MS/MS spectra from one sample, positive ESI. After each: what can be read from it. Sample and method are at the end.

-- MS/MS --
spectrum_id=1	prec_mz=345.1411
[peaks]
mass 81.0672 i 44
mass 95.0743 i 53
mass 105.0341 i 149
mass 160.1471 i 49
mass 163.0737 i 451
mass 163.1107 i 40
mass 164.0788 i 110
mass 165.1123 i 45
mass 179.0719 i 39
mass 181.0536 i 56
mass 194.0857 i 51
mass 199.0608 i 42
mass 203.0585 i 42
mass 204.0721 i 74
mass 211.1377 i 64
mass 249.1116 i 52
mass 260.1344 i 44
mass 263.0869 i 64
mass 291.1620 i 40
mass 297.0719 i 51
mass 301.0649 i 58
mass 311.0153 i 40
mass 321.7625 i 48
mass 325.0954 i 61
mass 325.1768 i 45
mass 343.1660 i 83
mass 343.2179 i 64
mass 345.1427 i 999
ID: Composition C16H22N2NaO5+; not identified further. Another ion of the same compound would help confirm this. Retention 2.6 min.

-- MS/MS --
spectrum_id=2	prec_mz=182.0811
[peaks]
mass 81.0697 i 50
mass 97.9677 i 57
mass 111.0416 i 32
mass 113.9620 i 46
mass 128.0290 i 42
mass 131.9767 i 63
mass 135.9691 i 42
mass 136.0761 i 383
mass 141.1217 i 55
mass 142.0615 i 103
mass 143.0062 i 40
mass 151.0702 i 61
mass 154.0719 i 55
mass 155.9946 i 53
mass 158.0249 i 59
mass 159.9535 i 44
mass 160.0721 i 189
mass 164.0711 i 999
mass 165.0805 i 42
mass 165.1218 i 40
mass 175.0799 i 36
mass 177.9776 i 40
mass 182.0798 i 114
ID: Composition C9H12NO3+; not identified further. This scan alone may not settle the call. Retention 2.8 min.

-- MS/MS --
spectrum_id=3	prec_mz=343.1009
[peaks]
mass 77.0408 i 44
mass 99.0728 i 48
mass 105.0353 i 211
mass 122.0314 i 56
mass 131.8432 i 63
mass 137.0932 i 42
mass 151.0372 i 45
mass 163.0445 i 56
mass 163.0744 i 999 label C10H11O2+
mass 164.0777 i 210
mass 168.0592 i 48
mass 181.0230 i 48
mass 181.0495 i 249 label C9H9O4+
mass 185.0899 i 45
mass 200.0647 i 50
mass 204.0612 i 106
mass 213.1531 i 44
mass 218.0787 i 56
mass 227.1568 i 47
mass 238.0392 i 47
mass 249.1074 i 45
mass 273.1474 i 45
mass 318.0455 i 45
mass 326.1023 i 44
mass 336.7719 i 45
mass 341.1004 i 51
mass 341.1481 i 47
mass 341.1898 i 226
ID: Ion C15H19O9+, likely [M+H-H2O]+ of C15H20O10; structure open. This scan alone may not settle the call. Retention 2.6 min.
Ranked candidates for C15H20O10 [M+H-H2O]+: COc1cc(C(=O)OCC2OC(O)C(O)C(O)C2O)cc(OC)c1O, p=0.42 | Benzoic acid + 1O, 2MeO, O-Hex, COc1cc(C(=O)OC2OC(CO)C(O)C(O)C2O)cc(OC)c1O, p=0.08 | COc1cc(C(=O)OC2C(O)OC(CO)C(O)C2O)cc(OC)c1O, p=0.04 | COc1cc(C(=O)OCC(O)C(O)C(O)C(O)C=O)cc(OC)c1O (in silico), p=0.03 | none of these, p=0.43

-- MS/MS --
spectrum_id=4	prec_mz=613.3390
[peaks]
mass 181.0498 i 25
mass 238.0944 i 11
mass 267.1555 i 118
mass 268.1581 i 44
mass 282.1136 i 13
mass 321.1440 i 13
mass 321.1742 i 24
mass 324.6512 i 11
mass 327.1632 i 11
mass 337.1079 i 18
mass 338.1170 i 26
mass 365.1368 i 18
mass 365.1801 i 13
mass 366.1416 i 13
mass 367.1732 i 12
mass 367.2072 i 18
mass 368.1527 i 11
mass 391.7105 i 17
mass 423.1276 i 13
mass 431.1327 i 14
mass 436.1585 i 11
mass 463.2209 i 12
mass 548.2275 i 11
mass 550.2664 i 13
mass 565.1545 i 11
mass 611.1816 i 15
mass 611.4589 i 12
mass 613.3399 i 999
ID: Composition C26H54NaO14+; not identified further. Another ion of the same compound would help confirm this. Retention 2.8 min.

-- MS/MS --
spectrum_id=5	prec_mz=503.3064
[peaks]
mass 87.0414 i 66
mass 89.0596 i 999 label C4H9O2+
mass 90.0624 i 43
mass 129.0679 i 42
mass 130.0831 i 40
mass 133.0844 i 859
mass 177.1115 i 451 label C8H17O4+
mass 191.1390 i 42
mass 221.1393 i 228
mass 251.1284 i 57
mass 261.1031 i 81
mass 265.1072 i 57 label C14H17O5+
mass 267.1539 i 68
mass 268.1660 i 82
mass 302.0520 i 44
mass 309.1921 i 59
mass 327.2073 i 55
mass 343.1228 i 48
mass 353.2152 i 40 label C16H33O8+
mass 380.6912 i 45
mass 391.2492 i 40
mass 397.2565 i 48
mass 459.2375 i 42
mass 500.2759 i 55
mass 501.1956 i 71
mass 501.2440 i 67
mass 501.3126 i 57
mass 503.3055 i 974 label C22H47O12+ (precursor)
ID: [M+H]+ of C22H46O12, probably undecaethylene glycol, OCCOCCOCCOCCOCCOCCOCCOCCOCCOCCOCCO. This scan alone may not settle the call. Retention 2.6 min.
Ranked candidates for C22H46O12 [M+H]+: undecaethylene glycol, OCCOCCOCCOCCOCCOCCOCCOCCOCCOCCOCCO, p=0.78 | none of these, p=0.22

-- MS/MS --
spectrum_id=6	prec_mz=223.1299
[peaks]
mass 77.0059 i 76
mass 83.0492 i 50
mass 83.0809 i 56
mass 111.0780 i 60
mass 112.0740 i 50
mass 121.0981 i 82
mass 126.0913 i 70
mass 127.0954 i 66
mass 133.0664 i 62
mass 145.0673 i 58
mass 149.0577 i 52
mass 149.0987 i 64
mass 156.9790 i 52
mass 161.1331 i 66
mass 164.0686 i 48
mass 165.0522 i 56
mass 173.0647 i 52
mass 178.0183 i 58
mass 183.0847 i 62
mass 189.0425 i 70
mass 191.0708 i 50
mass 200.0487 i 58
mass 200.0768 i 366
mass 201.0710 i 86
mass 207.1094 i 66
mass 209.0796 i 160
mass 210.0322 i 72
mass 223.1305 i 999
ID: Tentative composition C11H20NaO3+. This scan alone may not settle the call. Retention 2.8 min.

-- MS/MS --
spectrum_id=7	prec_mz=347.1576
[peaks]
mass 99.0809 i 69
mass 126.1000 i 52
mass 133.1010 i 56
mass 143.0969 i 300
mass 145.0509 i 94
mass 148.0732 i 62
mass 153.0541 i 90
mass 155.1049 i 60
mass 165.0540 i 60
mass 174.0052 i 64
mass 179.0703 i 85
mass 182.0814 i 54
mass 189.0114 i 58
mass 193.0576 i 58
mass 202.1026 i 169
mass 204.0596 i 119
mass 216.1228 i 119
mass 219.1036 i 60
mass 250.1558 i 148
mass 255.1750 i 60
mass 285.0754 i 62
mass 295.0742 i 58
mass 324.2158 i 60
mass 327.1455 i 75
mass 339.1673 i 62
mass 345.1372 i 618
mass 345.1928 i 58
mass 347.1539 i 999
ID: Fragments with one fitting formula: 153.0541 C8H9O3+, 133.1010 C10H13+, 99.0809 C6H11O+. Retention 2.6 min.

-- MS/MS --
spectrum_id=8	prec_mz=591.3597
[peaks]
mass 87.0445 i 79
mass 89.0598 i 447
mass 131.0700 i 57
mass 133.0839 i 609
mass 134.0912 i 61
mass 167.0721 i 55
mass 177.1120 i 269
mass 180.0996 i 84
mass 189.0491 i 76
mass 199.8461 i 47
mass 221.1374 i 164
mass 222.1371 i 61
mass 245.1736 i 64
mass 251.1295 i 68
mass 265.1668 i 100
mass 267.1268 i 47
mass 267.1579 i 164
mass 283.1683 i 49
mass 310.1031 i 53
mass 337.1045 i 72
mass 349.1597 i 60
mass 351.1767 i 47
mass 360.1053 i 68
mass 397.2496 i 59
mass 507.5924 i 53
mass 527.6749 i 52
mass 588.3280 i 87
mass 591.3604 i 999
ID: Fragments with one fitting formula: 131.0700 C6H11O3+, 89.0598 C4H9O2+, 87.0445 C4H7O2+. Possible markers: 89.0598 (polyethylene glycol unit). Retention 2.8 min.

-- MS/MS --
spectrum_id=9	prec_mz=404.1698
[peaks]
mass 86.0958 i 107 label C5H12N+
mass 121.1048 i 77
mass 123.0405 i 130
mass 134.0367 i 77
mass 147.0457 i 77
mass 149.0200 i 121
mass 149.0592 i 999 label C9H9O2+
mass 159.1013 i 70 label C8H15O3+
mass 176.0799 i 70
mass 177.0522 i 293
mass 193.0487 i 156 label C10H9O4+
mass 198.0797 i 84
mass 205.0512 i 331
mass 238.1075 i 193 label C12H16NO4+
mass 239.1359 i 79
mass 250.1037 i 280
mass 258.1011 i 116
mass 261.0519 i 95
mass 266.1147 i 72
mass 303.1195 i 100
mass 313.1076 i 205 label C21H15NO2+•
mass 314.1114 i 128
mass 316.1094 i 75
mass 320.0958 i 75
mass 335.1358 i 93
mass 341.0894 i 109
mass 386.1618 i 431
mass 404.1668 i 412 label C21H26NO7+ (precursor)
ID: Tentative composition C21H26NO7+. Retention 2.8 min.
Ranked candidates for C21H25NO7 [M+H]+: Cc1c(CC(=O)NCC2(CC(=O)O)CCCCC2)c(=O)oc2c(O)c(O)ccc12, p=0.10 | none of these, p=0.90

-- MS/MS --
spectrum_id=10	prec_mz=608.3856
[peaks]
mass 87.0436 i 36 label C4H7O2+
mass 89.0596 i 339 label C4H9O2+
mass 133.0848 i 321 label C6H13O3+
mass 177.1138 i 157 label C11H15NO+•
mass 221.1371 i 73 label C10H21O5+
mass 265.1383 i 39
mass 267.1546 i 695
mass 268.1653 i 62
mass 279.1375 i 41 label C19H19O2+
mass 291.1133 i 31
mass 293.1387 i 61 label C16H21O5+
mass 310.2088 i 33
mass 351.1964 i 59
mass 353.2277 i 38
mass 363.1660 i 36
mass 365.1363 i 122
mass 365.1867 i 37
mass 366.1430 i 61
mass 367.1664 i 49
mass 369.2297 i 44
mass 547.3278 i 37 label C24H51O13+ (loss of C2H7NO)
mass 568.9898 i 34
mass 587.2733 i 37
mass 591.3570 i 331 label C26H55O14+ (loss of NH3)
mass 592.2786 i 30
mass 592.3612 i 225
mass 605.2264 i 55
mass 608.3855 i 999 label C26H58NO14+ (precursor)
ID: Composition C26H58NO14+; not identified further. Retention 2.8 min.

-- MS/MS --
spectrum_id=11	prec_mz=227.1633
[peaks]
mass 85.0660 i 73
mass 94.0707 i 52
mass 95.0497 i 46 label C6H7O+
mass 95.0875 i 92
mass 99.0424 i 196
mass 99.0850 i 59
mass 105.0352 i 51
mass 105.0767 i 47
mass 108.0826 i 48
mass 109.0996 i 404
mass 113.0944 i 53
mass 123.0812 i 100
mass 125.0955 i 64 label C8H13O+
mass 127.0754 i 153 label C7H11O2+
mass 127.1114 i 707 label C8H15O+
mass 128.1181 i 59
mass 133.1006 i 50 label C10H13+ (loss of C3H10O3)
mass 137.0977 i 52
mass 151.1118 i 443 label C10H15O+ (loss of C3H8O2)
mass 152.1122 i 76
mass 153.0894 i 84
mass 167.1424 i 72 label C11H19O+ (loss of C2H4O2)
mass 169.1215 i 106 label C10H17O2+ (loss of C3H6O)
mass 173.1327 i 112 label C13H17+ (loss of 3 H2O)
mass 191.1451 i 193
mass 209.1525 i 999 label C13H21O2+ (loss of H2O)
mass 210.1520 i 51
mass 227.1627 i 362 label C13H23O3+ (precursor)
ID: Ion C13H23O3+, likely [M+H]+ of C13H22O3; structure open. Retention 2.8 min.
Ranked candidates for C13H22O3 [M+H]+: 6,6-dimethyl-2,5,10-undecanetrione, CC(=O)CCCC(C)(C)C(=O)CCC(C)=O, p=0.19 | none of these, p=0.81

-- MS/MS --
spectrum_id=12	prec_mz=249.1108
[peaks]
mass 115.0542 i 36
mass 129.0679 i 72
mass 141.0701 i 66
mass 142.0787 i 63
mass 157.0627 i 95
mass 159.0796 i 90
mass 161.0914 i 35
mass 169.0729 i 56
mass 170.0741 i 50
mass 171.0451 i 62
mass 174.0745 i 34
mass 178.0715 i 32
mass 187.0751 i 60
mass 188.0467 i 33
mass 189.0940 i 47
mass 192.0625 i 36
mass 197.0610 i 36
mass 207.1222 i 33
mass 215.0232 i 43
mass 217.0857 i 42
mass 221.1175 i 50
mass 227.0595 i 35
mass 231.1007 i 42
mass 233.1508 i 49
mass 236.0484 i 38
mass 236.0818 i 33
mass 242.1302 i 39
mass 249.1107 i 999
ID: Composition C14H17O4+; not identified further. This scan alone may not settle the call. Retention 2.7 min.

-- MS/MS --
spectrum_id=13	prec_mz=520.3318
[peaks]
mass 87.0418 i 43
mass 89.0595 i 413 label C4H9O2+
mass 131.0697 i 38
mass 133.0856 i 539 label C6H13O3+
mass 177.1103 i 170
mass 178.1154 i 38
mass 181.0445 i 34
mass 206.1154 i 32
mass 211.9272 i 35
mass 219.0967 i 67
mass 239.1447 i 37
mass 265.1663 i 71
mass 267.1561 i 99
mass 281.1313 i 38
mass 283.1838 i 41
mass 291.1177 i 49
mass 327.1917 i 40
mass 337.1048 i 35
mass 371.2242 i 42 label C16H35O9+
mass 397.2582 i 37
mass 415.2537 i 64 label C18H39O10+
mass 439.1935 i 50
mass 459.2741 i 35
mass 503.1578 i 38
mass 503.3057 i 999 label C22H47O12+ (loss of NH3)
mass 504.3055 i 253
mass 505.3078 i 57
mass 520.3316 i 970 label C22H50NO12+ (precursor)
ID: [M+NH4]+ of C22H46O12, probably undecaethylene glycol, OCCOCCOCCOCCOCCOCCOCCOCCOCCOCCOCCO. Likely class: Organooxygen compounds. Retention 2.6 min.
Ranked candidates for C22H46O12 [M+NH4]+: undecaethylene glycol, OCCOCCOCCOCCOCCOCCOCCOCCOCCOCCOCCO, p=0.82 | none of these, p=0.18

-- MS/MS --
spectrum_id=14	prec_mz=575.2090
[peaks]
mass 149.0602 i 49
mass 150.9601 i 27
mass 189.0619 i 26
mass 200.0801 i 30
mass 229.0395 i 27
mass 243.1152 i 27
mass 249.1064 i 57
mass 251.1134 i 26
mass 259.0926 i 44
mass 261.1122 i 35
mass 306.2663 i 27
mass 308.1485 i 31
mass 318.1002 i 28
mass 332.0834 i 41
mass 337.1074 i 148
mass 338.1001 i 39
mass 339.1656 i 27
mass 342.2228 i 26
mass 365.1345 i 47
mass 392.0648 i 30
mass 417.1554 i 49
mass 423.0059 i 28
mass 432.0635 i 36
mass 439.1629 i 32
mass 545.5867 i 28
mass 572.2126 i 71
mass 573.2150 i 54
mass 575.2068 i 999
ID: Composition C27H36NaO12+; not identified further. This scan alone may not settle the call. Retention 2.7 min.

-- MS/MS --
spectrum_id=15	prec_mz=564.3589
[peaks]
mass 87.0439 i 37 label C4H7O2+
mass 89.0602 i 338 label C4H9O2+
mass 133.0838 i 246
mass 134.0917 i 47
mass 175.1011 i 52
mass 177.1119 i 137 label C8H17O4+
mass 221.1391 i 43
mass 247.0878 i 45
mass 249.1156 i 46
mass 261.1137 i 29
mass 265.1609 i 66
mass 267.1585 i 33 label C15H23O4+
mass 293.1293 i 32
mass 307.1508 i 45
mass 308.0822 i 29
mass 319.1903 i 37
mass 323.1513 i 49
mass 337.1019 i 79
mass 338.1006 i 47
mass 345.1577 i 31
mass 365.0836 i 49
mass 431.2350 i 29
mass 545.2408 i 31
mass 547.2366 i 29
mass 547.3316 i 738 label C24H51O13+ (loss of NH3)
mass 548.3415 i 99
mass 549.1314 i 29
mass 564.3587 i 999 label C24H54NO13+ (precursor)
ID: [M+NH4]+ of C24H50O13, probably dodecaethylene glycol, OCCOCCOCCOCCOCCOCCOCCOCCOCCOCCOCCOCCO. Retention 2.7 min.
Ranked candidates for C24H50O13 [M+NH4]+: dodecaethylene glycol, OCCOCCOCCOCCOCCOCCOCCOCCOCCOCCOCCOCCO, p=0.81 | none of these, p=0.19

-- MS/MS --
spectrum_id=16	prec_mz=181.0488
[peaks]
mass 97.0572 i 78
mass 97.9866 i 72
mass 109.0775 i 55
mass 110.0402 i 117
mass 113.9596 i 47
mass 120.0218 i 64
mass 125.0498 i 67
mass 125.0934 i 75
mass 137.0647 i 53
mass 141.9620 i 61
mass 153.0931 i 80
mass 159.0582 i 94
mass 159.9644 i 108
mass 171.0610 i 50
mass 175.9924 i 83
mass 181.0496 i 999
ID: Tentative composition C9H9O4+. This scan alone may not settle the call. Retention 2.7 min.

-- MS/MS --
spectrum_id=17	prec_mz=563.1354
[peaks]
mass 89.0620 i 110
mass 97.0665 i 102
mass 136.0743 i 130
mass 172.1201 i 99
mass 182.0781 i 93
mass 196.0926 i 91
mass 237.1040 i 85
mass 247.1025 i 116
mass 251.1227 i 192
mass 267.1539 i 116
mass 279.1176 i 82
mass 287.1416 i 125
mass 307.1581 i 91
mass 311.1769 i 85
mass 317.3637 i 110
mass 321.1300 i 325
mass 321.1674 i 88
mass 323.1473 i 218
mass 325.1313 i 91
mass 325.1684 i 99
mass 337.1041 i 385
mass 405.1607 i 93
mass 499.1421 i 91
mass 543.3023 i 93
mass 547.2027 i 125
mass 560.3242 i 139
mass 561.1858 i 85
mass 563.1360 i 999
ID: Tentative composition C24H28NaO14+. This scan alone may not settle the call. Retention 2.6 min.

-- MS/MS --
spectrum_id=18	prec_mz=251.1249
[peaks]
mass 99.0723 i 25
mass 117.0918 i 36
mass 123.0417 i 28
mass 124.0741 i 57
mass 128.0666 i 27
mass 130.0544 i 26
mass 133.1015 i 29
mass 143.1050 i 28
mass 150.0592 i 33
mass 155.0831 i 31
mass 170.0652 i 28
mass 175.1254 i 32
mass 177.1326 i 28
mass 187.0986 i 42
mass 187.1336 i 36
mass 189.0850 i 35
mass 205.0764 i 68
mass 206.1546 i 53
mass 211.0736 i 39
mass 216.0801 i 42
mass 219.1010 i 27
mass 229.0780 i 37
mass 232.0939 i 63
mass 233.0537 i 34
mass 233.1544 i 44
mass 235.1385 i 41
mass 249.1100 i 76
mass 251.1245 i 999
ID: Tentative composition C12H20NaO4+. Retention 2.7 min.

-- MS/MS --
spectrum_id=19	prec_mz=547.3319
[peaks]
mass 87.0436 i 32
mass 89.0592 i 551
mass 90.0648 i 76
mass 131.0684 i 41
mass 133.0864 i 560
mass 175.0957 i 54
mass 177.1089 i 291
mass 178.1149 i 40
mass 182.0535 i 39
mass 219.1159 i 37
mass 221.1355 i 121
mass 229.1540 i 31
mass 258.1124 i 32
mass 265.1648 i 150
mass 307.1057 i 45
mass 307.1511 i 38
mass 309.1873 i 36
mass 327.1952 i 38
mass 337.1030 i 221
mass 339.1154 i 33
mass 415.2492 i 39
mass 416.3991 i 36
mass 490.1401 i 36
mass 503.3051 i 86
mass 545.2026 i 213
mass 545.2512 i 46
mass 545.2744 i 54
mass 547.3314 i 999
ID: Composition C24H51O13+; not identified further. This scan alone may not settle the call. Retention 2.7 min.

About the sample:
Sample origin: Homo sapiens
Instrument: maXis
Material: feces
Dataset: Danone fermentation study
Accession: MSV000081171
